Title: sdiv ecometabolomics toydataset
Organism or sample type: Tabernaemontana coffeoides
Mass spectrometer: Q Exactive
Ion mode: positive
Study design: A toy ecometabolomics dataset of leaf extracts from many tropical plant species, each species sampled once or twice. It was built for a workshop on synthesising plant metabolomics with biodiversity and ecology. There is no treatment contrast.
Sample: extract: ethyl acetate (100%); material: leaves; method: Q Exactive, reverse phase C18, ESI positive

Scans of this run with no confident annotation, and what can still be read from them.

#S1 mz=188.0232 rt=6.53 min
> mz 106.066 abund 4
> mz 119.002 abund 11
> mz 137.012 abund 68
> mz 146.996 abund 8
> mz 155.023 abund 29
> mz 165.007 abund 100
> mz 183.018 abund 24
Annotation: Likely calcium adduct ion: CaC5H10NO4+. Confidence 0.95.

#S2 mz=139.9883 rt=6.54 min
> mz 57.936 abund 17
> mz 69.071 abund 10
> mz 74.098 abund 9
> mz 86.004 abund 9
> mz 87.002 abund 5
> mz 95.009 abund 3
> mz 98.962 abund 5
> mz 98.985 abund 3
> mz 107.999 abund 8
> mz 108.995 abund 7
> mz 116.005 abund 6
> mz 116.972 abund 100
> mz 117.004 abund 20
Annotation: Likely inorganic or metal-containing ion. A better scan would help confirm this. Confidence 0.75.

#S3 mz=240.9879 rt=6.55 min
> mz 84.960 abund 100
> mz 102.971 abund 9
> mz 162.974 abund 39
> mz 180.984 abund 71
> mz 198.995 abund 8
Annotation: Likely inorganic or metal-containing ion. Confidence 0.80.

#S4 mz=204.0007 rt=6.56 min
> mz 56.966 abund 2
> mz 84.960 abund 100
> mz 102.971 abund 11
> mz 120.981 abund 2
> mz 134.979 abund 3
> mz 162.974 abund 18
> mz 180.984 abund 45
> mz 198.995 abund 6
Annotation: Likely inorganic or metal-containing ion. Confidence 0.80.

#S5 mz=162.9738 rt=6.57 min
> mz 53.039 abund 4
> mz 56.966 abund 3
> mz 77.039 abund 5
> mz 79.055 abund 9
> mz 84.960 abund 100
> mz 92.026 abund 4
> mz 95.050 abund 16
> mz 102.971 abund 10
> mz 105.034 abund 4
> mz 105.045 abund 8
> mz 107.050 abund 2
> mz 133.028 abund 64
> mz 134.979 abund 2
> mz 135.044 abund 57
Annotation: Likely calcium adduct ion: CaC3H7O3S+. Confidence 0.60.

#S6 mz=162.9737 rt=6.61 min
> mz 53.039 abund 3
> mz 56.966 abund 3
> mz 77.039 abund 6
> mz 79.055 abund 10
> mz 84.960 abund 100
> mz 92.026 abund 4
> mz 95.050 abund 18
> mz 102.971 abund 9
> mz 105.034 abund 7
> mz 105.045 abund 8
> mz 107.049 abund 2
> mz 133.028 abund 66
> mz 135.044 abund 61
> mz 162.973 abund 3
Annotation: Likely calcium adduct ion: CaC3H7O3S+. Confidence 0.60.

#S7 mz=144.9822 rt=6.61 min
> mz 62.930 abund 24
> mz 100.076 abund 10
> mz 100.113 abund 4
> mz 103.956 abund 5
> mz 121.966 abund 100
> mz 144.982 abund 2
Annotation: Likely inorganic or metal-containing ion. A better scan would help confirm this. Confidence 0.67.

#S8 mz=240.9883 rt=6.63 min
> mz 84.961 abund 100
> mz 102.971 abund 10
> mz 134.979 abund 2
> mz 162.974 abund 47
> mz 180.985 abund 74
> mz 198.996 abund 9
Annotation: Likely inorganic or metal-containing ion. Confidence 0.80.

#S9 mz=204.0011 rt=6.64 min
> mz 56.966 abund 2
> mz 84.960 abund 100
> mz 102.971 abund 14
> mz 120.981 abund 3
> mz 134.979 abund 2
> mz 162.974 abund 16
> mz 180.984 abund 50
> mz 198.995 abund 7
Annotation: Likely inorganic or metal-containing ion. Confidence 0.80.

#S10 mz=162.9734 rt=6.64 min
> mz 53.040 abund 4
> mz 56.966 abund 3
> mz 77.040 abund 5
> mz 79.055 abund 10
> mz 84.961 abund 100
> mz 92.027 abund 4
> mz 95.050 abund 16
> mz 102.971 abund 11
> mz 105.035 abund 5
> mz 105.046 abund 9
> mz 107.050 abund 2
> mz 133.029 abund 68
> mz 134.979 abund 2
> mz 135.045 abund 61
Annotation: Likely calcium adduct ion: CaC3H7O3S+. Confidence 0.60.

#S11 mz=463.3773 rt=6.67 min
> mz 57.071 abund 19 <C4H9+>
> mz 69.071 abund 20 <C5H9+>
> mz 71.086 abund 7 <C5H11+>
> mz 81.071 abund 17 <C6H9+>
> mz 83.086 abund 15 <C6H11+>
> mz 107.086 abund 8 <C8H11+>
> mz 137.060 abund 41 <C8H9O2+>
> mz 139.076 abund 6 <C8H11O2+>
> mz 151.076 abund 8 <C9H11O2+>
> mz 167.071 abund 21 <C9H11O3+>
> mz 177.091 abund 33 <C11H13O2+>
> mz 179.071 abund 45 <C10H11O3+>
> mz 403.359 abund 34 <C27H47O2+>
> mz 417.374 abund 6 <C28H49O2+>
> mz 427.357 abund 20 <C29H47O2+>
> mz 428.361 abund 5
> mz 445.369 abund 100 <C29H49O3+>
> mz 463.383 abund 43 <C29H51O4+ precursor>
Annotation: Likely formula C29H50O4 ([M+H]+, ion C29H51O4+). Confidence 0.84.
Chance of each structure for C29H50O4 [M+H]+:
  CC1=C(C)C(=O)C2(CCC(C)(O)CCCC(C)CCCC(C)CCCC(C)C)OC2(C)C1=O: 0.12
  Alpha-Tocospiro A, CC(=O)C1(O)C(C)=C(C)C(=O)C12CCC(C)(CCCC(C)CCCC(C)CCCC(C)C)O2: 0.08
  CC1=C(CCC(C)(O)CCCC(C)CCCC(C)CCCC(C)C)C(=O)C2(C)OC2(C)C1=O: 0.08
  CC(=O)C12OC(C)(CCCC(C)CCCC(C)CCCC(C)C)CCC1(O)C(=O)C(C)=C2C: 0.06
  CC1=C(C)C(=O)C2(CCC(C)(CCCC(C)CCCC(C)CCCC(C)C)O2)C(C)(O)C1=O: 0.04
  something else: 0.62

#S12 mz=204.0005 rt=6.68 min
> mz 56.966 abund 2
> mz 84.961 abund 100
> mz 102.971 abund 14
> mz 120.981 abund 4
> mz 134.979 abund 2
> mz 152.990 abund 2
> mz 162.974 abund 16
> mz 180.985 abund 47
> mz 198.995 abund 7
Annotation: Likely inorganic or metal-containing ion. Confidence 0.80.

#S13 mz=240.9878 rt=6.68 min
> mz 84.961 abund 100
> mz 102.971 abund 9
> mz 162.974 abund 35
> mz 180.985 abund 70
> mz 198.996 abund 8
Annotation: Likely inorganic or metal-containing ion. Confidence 0.80.

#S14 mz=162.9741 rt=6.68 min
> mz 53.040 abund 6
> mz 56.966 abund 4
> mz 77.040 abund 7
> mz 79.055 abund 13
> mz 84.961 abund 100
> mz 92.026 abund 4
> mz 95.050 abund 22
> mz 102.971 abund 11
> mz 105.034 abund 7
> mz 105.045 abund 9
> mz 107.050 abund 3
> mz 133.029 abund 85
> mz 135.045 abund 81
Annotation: Likely calcium adduct ion: CaC3H7O3S+. Confidence 0.60.

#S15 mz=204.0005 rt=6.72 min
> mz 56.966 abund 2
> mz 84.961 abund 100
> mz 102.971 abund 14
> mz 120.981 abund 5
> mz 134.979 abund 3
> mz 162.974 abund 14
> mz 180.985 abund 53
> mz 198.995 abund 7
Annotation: Likely inorganic or metal-containing ion. Confidence 0.80.

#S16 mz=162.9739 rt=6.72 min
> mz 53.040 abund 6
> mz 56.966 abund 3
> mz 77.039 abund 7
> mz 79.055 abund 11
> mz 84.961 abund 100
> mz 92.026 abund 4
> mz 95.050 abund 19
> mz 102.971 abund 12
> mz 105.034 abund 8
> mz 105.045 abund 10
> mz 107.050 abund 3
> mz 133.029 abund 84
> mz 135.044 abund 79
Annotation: Likely calcium adduct ion: CaC3H7O3S+. Confidence 0.60.

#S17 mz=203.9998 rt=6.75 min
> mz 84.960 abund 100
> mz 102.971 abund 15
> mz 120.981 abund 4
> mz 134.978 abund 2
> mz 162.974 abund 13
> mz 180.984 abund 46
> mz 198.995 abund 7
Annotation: Likely inorganic or metal-containing ion. Confidence 0.80.

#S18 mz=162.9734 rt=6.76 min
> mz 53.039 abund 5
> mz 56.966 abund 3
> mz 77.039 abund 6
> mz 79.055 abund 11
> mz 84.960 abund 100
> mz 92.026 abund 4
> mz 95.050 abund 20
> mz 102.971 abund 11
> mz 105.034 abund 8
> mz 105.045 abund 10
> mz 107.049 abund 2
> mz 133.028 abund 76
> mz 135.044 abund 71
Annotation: Likely calcium adduct ion: CaC3H7O3S+. Confidence 0.60.

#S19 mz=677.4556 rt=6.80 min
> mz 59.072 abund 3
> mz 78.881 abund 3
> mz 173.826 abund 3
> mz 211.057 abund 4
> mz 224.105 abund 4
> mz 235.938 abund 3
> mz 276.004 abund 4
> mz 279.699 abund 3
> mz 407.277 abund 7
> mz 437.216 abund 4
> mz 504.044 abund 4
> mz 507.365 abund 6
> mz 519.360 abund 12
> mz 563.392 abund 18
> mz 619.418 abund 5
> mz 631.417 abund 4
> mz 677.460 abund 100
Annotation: Losses from the precursor: C2H6O to 631.417. Ranked ion formulas (unconfirmed): C46H61O4+, score 0.17. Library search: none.

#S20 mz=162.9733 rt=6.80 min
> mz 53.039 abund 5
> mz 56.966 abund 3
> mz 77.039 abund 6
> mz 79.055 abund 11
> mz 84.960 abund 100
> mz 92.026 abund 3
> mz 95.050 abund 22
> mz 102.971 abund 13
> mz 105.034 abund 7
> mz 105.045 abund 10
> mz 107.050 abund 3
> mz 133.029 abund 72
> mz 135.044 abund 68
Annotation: Likely calcium adduct ion: CaC3H7O3S+. Confidence 0.60.

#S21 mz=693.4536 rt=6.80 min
> mz 211.059 abund 26 <C8H12NaO5+>
> mz 251.125 abund 7 <C12H20NaO4+>
> mz 362.196 abund 8
> mz 373.159 abund 6
> mz 378.826 abund 8
> mz 378.865 abund 13
> mz 378.904 abund 8
> mz 407.279 abund 8
> mz 507.365 abund 24 <C28H52NaO6+>
> mz 519.365 abund 34
> mz 533.380 abund 8 <C30H54NaO6+>
> mz 563.391 abund 62 <C31H56NaO7+>
> mz 579.388 abund 10
> mz 596.677 abund 6
> mz 678.767 abund 7
> mz 693.454 abund 100 <C37H66NaO10+ precursor>
Annotation: Best ion formula, uncertain: C37H66NaO10+.

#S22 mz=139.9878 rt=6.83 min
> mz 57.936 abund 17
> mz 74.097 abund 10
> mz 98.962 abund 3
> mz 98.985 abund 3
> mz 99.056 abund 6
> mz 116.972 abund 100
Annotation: No formula scored well. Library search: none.

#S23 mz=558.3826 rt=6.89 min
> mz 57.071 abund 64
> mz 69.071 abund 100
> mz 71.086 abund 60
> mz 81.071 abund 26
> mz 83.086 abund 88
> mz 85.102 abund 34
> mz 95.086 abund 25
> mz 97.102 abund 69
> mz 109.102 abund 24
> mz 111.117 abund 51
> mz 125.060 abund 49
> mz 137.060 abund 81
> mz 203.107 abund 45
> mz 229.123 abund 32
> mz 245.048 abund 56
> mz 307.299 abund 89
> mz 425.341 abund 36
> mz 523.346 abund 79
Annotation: Losses from the precursor: H2O + NH3 to 523.346. By mass alone: 111.117 C8H15+, 109.102 C8H13+, 97.102 C7H13+, 95.086 C7H11+, 85.102 C6H13+, 83.086 C6H11+, 81.071 C6H9+, 71.086 C5H11+, 69.071 C5H9+, 57.071 C4H9+. Ranked ion formulas (unconfirmed): C33H52NO6+, score 0.18. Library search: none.

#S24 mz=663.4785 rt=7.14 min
> mz 58.938 abund 3
> mz 180.080 abund 3
> mz 192.129 abund 3
> mz 295.226 abund 3
> mz 307.887 abund 3
> mz 378.788 abund 3
> mz 378.845 abund 7
> mz 378.887 abund 11
> mz 378.932 abund 5
> mz 407.277 abund 18 <C22H40NaO5+>
> mz 432.148 abund 3
> mz 519.364 abund 24 <C29H52NaO6+>
> mz 575.389 abund 19 <C32H56NaO7+>
> mz 663.481 abund 100 <C37H68NaO8+ precursor>
Annotation: Best ion formula, uncertain: C37H68NaO8+. A better scan would help confirm this. Confidence 0.72.
Chance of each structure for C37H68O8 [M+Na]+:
  CCCCC(CC)C(=O)OCC(COC(=O)C(CC)CCCC)(COC(=O)C(CC)CCCC)COC(=O)C(CC)CCCC: 0.11
  [3-octanoyloxy-2,2-bis(octanoyloxymethyl)propyl] octanoate, CCCCCCCC(=O)OCC(COC(=O)CCCCCCC)(COC(=O)CCCCCCC)COC(=O)CCCCCCC: 0.11
  6,16,22,32-tetrahydroxyheptatriacontane-8,14,24,30-tetrone, CCCCCC(O)CC(=O)CCCCCC(=O)CC(O)CCCCCC(O)CC(=O)CCCCCC(=O)CC(O)CCCCC: 0.04
  CC(C)CCCCC(=O)OCC(COC(=O)CCCCC(C)C)(COC(=O)CCCCC(C)C)COC(=O)CCCCC(C)C: 0.03
  something else: 0.71

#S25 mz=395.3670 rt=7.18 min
> mz 57.071 abund 12 <C4H9+>
> mz 67.055 abund 16 <C5H7+>
> mz 69.071 abund 20 <C5H9+>
> mz 71.086 abund 13 <C5H11+>
> mz 81.070 abund 43 <C6H9+>
> mz 85.102 abund 11 <C6H13+>
> mz 95.086 abund 28 <C7H11+>
> mz 105.070 abund 12 <C8H9+>
> mz 107.086 abund 18 <C8H11+>
> mz 117.070 abund 7 <C9H9+>
> mz 119.086 abund 14 <C9H11+>
> mz 131.085 abund 7 <C10H11+>
> mz 133.101 abund 27 <C10H13+>
> mz 145.101 abund 45 <C11H13+>
> mz 147.117 abund 19 <C11H15+>
> mz 159.116 abund 40 <C12H15+>
> mz 378.872 abund 12
> mz 395.367 abund 100 <C29H47+ precursor>
Annotation: Likely formula C29H50O2 ([M+H-2H2O]+, ion C29H47+). Likely class: Steroids and steroid derivatives. Confidence 0.85.
